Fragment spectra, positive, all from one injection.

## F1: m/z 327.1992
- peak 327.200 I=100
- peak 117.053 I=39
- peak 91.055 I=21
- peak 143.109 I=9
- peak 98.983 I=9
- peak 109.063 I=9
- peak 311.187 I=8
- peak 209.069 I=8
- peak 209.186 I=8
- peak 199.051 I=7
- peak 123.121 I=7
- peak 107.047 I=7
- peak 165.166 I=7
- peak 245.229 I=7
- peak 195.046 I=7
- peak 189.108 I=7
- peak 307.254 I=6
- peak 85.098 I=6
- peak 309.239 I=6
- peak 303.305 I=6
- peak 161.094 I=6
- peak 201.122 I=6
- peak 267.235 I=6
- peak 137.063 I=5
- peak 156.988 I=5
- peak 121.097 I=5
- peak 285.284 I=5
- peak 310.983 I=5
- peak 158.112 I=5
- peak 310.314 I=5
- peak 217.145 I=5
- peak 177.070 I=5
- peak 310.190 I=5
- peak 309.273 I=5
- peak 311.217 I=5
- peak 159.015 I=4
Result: Ion formula probably C18H31O3S+. A better scan would help confirm this. Elutes at 354 s.

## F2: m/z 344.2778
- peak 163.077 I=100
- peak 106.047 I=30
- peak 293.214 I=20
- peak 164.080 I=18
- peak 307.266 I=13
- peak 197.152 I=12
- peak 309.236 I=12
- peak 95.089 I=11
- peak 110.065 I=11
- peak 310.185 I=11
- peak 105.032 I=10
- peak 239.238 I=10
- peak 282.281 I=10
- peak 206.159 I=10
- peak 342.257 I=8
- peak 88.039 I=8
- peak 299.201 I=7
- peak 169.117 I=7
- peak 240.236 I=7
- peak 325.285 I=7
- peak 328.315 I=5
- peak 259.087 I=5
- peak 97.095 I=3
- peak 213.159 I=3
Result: Ion formula probably C19H38NO4+. Some main peaks are unassigned, so the spectrum may be mixed. Elutes at 355 s.

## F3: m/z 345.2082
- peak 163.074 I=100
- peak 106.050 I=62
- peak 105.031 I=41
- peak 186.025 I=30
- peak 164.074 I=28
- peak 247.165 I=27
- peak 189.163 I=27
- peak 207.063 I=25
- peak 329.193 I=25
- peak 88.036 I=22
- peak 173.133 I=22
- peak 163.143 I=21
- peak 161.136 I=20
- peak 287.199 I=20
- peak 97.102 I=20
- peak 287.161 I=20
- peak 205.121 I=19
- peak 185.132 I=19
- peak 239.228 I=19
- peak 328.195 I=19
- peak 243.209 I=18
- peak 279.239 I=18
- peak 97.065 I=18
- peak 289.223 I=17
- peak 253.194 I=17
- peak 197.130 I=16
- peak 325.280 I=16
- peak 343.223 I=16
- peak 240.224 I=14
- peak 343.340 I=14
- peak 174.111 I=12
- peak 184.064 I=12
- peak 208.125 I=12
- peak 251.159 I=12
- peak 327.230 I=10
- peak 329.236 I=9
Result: Ion formula probably C21H29O4+. A better scan would help confirm this. Elutes at 355 s.

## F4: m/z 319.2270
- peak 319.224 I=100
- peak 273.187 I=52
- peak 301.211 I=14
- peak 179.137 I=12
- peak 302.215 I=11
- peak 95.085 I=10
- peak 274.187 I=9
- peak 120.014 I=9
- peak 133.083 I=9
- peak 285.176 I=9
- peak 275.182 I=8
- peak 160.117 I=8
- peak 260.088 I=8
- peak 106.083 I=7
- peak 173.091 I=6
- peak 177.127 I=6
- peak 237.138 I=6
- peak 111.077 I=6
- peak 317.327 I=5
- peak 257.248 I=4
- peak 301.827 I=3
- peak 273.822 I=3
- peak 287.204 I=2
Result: Ion formula probably C20H31O3+. A better scan would help confirm this. Elutes at 356 s.

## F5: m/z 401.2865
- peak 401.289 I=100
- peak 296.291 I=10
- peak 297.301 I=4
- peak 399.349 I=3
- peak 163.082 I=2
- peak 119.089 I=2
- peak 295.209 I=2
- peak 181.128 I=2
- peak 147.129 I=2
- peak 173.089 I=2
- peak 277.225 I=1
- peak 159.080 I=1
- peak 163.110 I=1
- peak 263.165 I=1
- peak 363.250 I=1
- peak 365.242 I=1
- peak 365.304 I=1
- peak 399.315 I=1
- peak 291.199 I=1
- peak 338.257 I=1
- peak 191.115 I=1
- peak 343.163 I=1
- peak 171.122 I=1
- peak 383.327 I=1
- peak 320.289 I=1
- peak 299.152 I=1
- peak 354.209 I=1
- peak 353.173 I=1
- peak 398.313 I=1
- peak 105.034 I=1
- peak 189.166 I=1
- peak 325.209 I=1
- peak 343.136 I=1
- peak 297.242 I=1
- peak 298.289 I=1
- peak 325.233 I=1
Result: Ion formula probably C20H42NaO6+. This ion alone may not settle the call. Elutes at 356 s.

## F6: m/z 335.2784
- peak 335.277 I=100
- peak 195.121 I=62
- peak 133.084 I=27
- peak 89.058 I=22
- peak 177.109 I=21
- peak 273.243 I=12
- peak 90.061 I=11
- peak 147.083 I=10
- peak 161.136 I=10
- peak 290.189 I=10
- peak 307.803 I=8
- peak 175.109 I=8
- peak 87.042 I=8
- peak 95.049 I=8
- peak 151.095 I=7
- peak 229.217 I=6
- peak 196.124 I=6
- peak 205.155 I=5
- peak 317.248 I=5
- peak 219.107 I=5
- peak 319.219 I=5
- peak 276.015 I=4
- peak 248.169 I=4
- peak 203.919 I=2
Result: Ion C18H39O5+, likely [M+H]+ of C18H38O5; structure open. Elutes at 356 s.

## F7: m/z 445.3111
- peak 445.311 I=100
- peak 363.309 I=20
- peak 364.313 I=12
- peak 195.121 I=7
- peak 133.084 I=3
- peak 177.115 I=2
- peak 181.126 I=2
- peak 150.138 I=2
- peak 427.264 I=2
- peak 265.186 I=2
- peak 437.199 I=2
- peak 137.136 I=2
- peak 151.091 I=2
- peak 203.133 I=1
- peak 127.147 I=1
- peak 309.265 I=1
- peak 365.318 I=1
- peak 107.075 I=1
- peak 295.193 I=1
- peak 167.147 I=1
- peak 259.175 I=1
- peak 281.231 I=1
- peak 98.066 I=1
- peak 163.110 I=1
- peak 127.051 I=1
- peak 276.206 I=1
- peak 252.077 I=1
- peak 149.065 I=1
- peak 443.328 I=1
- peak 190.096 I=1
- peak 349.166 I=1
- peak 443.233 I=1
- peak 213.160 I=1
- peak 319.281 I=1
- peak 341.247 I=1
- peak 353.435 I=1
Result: Ion formula probably C22H46NaO7+. This ion alone may not settle the call. Confidence 0.74. Elutes at 356 s.
Peak assignments: 127.147: C9H19+; 133.084: C6H13O3+; 195.121: C8H19O5+; 319.281: C18H39O4+; 363.309: C20H43O5+ loss of C2H3NaO2; 445.311: precursor

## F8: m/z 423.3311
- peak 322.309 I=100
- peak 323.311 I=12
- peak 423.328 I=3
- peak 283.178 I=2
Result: Ion formula probably C22H47O7+. A better scan would help confirm this. Elutes at 358 s.

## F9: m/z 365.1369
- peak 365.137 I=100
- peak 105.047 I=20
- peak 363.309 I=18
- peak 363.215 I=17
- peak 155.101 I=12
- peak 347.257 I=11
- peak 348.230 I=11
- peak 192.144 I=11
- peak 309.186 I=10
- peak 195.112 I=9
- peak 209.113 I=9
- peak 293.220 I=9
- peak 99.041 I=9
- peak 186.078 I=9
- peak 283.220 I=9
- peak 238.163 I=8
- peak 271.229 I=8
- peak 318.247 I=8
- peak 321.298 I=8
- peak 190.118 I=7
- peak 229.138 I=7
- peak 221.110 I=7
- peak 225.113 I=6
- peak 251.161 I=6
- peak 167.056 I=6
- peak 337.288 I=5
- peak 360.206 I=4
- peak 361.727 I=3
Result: The ion is C20H22NaO5+. This ion alone may not settle the call. Elutes at 360 s.

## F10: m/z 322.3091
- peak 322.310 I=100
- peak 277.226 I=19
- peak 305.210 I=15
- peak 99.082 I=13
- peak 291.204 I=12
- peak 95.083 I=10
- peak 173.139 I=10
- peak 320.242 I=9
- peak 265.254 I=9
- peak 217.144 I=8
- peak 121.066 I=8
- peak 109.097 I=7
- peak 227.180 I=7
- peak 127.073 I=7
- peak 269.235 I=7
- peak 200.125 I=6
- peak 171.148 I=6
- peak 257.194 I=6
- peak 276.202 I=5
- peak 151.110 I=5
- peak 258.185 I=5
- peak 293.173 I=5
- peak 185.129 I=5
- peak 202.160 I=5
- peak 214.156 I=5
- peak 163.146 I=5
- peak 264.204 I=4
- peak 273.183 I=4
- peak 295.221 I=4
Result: Ion formula probably C21H40NO+. This ion alone may not settle the call. Elutes at 361 s.

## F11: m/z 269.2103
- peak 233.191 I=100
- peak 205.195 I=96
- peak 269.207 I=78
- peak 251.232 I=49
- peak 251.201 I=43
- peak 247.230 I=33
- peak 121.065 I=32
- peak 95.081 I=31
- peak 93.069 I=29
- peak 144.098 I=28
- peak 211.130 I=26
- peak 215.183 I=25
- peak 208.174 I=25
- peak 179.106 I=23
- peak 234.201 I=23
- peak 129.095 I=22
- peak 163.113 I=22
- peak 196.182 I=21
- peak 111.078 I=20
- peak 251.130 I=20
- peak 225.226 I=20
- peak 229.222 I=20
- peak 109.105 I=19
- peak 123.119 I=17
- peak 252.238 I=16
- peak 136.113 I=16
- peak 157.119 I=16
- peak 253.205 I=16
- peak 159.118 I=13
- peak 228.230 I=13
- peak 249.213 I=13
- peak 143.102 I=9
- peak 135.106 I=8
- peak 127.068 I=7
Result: Losses from the precursor: CH2O2 + H2O to 205.195. Small ions: 93.069 C7H9+. Elutes at 362 s.

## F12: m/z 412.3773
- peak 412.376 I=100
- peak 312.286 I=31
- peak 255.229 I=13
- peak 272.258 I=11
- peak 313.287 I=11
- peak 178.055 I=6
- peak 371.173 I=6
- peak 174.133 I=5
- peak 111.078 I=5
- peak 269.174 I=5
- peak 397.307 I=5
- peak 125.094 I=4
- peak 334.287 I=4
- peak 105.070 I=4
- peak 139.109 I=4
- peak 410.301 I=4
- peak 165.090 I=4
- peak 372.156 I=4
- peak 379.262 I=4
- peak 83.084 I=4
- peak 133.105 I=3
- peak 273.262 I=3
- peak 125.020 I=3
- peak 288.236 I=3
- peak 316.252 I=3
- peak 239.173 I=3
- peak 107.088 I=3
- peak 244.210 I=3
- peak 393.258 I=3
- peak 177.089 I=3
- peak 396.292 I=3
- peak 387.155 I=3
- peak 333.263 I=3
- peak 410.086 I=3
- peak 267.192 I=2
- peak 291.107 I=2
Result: Ion C25H50NO3+, likely [M+H]+ of C25H49NO3; structure open. Likely class: Fatty Acyls. A better scan would help confirm this. Confidence 0.86. Elutes at 362 s.
Ranked candidates for C25H49NO3 [M+H]+: CCCCCCCCCCCCCC(=O)OCCN1C(C)(C)CC(O)CC1(C)C (in silico): 0.18; something else: 0.82
Peak assignments: 105.070: C8H9+; 165.090: C10H13O2+; 255.229: C16H31O2+; 272.258: C16H34NO2+; 312.286: C19H38NO2+; 412.376: precursor

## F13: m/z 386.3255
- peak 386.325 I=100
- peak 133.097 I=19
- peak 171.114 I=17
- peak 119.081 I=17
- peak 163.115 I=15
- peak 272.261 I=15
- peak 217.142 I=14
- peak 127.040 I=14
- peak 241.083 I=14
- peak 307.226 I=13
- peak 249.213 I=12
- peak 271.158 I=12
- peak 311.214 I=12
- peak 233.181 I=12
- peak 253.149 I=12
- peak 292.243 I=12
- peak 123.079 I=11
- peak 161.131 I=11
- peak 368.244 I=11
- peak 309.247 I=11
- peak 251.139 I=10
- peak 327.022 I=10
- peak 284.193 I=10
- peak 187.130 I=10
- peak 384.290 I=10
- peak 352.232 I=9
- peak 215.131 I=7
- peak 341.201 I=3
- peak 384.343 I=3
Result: Ion formula probably C22H44NO4+. A better scan would help confirm this. Some main peaks are unassigned, so the spectrum may be mixed. Elutes at 362 s.

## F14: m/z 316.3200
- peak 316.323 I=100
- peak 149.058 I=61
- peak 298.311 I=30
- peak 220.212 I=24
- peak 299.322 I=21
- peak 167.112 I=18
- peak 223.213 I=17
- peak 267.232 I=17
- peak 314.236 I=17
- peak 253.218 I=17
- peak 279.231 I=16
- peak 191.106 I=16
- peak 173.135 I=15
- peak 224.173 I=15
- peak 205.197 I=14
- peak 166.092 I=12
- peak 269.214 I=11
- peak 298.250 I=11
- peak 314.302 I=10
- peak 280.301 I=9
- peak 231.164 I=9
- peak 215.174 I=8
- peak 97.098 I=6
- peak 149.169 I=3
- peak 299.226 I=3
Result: Ion formula probably C19H42NO2+. Some main peaks are unassigned, so the spectrum may be mixed. Elutes at 362 s.

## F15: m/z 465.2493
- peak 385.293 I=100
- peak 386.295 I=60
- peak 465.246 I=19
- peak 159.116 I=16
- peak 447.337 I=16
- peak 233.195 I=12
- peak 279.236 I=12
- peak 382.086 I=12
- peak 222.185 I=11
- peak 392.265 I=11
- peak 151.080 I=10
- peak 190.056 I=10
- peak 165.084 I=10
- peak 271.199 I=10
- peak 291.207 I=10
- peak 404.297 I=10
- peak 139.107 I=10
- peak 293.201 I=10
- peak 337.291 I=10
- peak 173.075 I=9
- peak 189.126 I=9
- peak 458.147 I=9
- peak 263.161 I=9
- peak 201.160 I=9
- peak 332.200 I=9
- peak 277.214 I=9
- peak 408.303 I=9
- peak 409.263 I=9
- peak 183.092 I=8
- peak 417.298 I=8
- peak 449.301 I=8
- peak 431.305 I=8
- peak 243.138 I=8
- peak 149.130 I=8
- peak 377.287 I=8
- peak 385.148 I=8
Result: Ion formula probably C20H42NaO8S+. A better scan would help confirm this. Elutes at 362 s.

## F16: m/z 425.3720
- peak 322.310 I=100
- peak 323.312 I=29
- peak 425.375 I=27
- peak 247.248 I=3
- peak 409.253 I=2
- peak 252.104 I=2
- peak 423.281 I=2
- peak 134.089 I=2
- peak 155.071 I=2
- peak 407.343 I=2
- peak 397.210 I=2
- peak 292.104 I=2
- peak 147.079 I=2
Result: [M+H]+ of C25H48N2O3; a weak lead is CCCCCCCCC=CCCCCCCCC(=O)NCCC[N+](C)(C)CC(=O)[O-] or something close to it. Confidence 0.66. Elutes at 363 s.
Ranked candidates for C25H48N2O3 [M+H]+: CCCCCCCCC=CCCCCCCCC(=O)NCCC[N+](C)(C)CC(=O)[O-]: 0.66; something else: 0.34
Peak assignments: 322.310: C21H40NO+; 425.375: precursor

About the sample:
Source: Homo sapiens
Mass spectrometer: maXis
Preparation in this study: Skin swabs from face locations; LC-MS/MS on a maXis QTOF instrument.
Time: day 1, 24 hours after first use
Material: facial skin swab
Treatment: Colgate facial cleanser
Title: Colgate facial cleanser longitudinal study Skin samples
